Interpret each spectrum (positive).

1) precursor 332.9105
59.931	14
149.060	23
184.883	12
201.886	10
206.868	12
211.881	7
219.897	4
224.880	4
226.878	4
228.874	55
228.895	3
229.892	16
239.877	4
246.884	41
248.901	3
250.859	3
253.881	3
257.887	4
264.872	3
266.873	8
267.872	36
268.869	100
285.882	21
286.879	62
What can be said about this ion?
Likely inorganic or metal-containing ion. RT 12.1 min.

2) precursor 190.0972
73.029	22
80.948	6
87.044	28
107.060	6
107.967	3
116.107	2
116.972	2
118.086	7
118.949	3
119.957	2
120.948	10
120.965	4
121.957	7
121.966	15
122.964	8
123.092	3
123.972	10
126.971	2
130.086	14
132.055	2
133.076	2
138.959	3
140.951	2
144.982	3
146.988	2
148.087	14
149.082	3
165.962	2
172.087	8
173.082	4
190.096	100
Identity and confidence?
Mass differences fit H2O to 172.087, C2H2O to 148.087. Low-mass fragments fit 172.087 C10H10N3+, 149.082 C7H9N4+, 148.087 C8H10N3+, 133.076 C8H9N2+, 132.055 C7H6N3+, 123.092 C7H11N2+, 116.107 C6H14NO+, 107.060 C6H7N2+. RT 11.9 min.

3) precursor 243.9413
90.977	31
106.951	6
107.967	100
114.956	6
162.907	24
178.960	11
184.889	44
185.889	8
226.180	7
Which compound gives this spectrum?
Likely inorganic or metal-containing ion. RT 11.8 min.

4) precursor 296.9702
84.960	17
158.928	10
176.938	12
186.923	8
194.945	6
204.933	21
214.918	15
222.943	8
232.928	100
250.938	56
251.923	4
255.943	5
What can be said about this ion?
Likely inorganic or metal-containing ion. RT 12.0 min.

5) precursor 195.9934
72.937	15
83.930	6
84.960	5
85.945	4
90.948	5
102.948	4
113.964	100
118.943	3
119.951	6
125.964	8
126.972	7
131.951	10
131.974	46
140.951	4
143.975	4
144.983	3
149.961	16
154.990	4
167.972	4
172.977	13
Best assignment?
Likely inorganic or metal-containing ion. RT 12.1 min.

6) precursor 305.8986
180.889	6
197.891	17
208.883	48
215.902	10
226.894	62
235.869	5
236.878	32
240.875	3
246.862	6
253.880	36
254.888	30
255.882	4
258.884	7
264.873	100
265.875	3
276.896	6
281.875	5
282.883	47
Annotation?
Likely inorganic or metal-containing ion. RT 12.1 min.

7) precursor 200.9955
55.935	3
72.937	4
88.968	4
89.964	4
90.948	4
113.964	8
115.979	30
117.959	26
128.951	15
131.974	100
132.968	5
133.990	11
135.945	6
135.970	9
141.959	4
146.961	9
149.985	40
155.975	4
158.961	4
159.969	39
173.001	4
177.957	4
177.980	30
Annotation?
Likely inorganic or metal-containing ion. RT 11.9 min.

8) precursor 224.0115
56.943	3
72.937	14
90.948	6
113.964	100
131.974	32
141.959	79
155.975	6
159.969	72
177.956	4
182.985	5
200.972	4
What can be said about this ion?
Likely inorganic or metal-containing ion. RT 12.0 min.

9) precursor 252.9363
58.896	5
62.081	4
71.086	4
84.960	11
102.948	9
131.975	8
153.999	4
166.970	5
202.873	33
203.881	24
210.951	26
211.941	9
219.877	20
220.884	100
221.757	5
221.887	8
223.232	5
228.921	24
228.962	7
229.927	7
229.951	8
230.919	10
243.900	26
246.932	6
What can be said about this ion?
Likely inorganic or metal-containing ion. RT 12.2 min.

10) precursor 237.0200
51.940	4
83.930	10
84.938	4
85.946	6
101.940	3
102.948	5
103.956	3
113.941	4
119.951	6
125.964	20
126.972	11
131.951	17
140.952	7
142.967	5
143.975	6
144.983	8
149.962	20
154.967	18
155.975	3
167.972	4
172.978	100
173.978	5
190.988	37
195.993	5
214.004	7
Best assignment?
Likely inorganic or metal-containing ion. RT 12.1 min.

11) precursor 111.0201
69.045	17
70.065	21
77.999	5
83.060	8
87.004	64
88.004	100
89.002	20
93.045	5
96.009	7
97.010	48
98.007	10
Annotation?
No annotation. RT 11.8 min.

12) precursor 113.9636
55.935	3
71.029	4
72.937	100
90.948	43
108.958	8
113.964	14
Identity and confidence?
Probably not a sample metabolite as such: iron adduct ion, FeC2H4NO+. RT 12.4 min.

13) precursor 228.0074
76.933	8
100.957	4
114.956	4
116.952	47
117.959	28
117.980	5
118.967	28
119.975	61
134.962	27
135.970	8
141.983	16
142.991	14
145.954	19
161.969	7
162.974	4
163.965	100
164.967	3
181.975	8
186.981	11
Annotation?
Likely inorganic or metal-containing ion. RT 11.9 min.

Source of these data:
Source given for the study: Homo sapiens
Acquired on: Q Exactive
Preparation in this study: Thermo Q Exactive, C18 reversed-phase UHPLC, positive polarity data-dependent LC-MS/MS.
Method: C18 RP-UHPLC, positive mode, Q Exactive
Material: baby formula
Product: Abbot Pro Advance
Title: FOOD Project - Baby Formula
